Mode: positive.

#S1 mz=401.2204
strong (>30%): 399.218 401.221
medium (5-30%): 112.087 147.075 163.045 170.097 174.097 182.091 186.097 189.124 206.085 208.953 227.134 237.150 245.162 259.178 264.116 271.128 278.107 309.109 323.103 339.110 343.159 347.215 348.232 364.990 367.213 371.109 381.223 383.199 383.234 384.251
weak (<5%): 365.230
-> Fragments with one fitting formula: 170.097 C12H12N+, 147.075 C5H11N2O3+. Elutes at 4.2 min.

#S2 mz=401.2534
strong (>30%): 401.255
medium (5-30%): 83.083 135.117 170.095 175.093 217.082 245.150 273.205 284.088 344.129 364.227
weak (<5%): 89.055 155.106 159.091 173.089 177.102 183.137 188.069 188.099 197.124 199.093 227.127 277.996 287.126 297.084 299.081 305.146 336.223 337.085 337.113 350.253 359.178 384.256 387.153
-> Fragments with one fitting formula: 159.091 C10H11N2+, 135.117 C10H15+. Elutes at 4.3 min.

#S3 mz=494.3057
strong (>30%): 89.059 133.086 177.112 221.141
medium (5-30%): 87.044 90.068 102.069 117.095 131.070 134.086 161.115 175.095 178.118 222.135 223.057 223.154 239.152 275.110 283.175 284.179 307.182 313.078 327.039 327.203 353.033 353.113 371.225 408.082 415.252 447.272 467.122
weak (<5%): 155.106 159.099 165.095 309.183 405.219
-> Fragments with one fitting formula: 133.086 C6H13O3+, 89.059 C4H9O2+, 87.044 C4H7O2+. Elutes at 3.6 min.

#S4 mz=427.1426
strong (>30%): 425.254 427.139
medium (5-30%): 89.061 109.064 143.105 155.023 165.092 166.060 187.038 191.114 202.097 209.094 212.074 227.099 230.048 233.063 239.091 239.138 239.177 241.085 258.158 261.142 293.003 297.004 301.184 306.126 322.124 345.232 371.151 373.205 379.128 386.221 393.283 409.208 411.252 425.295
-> Fragments with one fitting formula: 165.092 C10H13O2+, 89.061 C4H9O2+. Elutes at 3.6 min.

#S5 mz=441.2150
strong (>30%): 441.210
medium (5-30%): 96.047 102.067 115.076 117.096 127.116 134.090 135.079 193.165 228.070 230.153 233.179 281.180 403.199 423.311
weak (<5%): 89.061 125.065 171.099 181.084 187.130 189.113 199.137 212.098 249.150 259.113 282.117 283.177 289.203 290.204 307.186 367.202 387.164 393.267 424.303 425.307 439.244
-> Fragments with one fitting formula: 115.076 C6H11O2+, 89.061 C4H9O2+. Elutes at 4.2 min.

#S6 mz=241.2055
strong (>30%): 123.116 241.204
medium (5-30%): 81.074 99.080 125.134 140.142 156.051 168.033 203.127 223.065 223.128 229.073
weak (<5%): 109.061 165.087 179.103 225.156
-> No annotation. Elutes at 3.7 min.

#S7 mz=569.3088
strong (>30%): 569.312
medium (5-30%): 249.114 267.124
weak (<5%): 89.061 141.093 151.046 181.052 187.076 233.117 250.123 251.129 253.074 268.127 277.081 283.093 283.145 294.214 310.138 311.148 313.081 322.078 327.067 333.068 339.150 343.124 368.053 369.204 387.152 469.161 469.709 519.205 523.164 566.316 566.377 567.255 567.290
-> Tentative composition C24H50NaO13+. Another ion of the same compound would help confirm this. Elutes at 3.0 min.

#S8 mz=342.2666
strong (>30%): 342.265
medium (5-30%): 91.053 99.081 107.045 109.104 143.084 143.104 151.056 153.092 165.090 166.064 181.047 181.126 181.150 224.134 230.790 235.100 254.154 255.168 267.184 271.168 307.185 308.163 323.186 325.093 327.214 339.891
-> Fragments with one fitting formula: 153.092 C9H13O2+, 99.081 C6H11O+. Elutes at 3.8 min.

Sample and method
Species: Homo sapiens
Acquired on: maXis
Preparation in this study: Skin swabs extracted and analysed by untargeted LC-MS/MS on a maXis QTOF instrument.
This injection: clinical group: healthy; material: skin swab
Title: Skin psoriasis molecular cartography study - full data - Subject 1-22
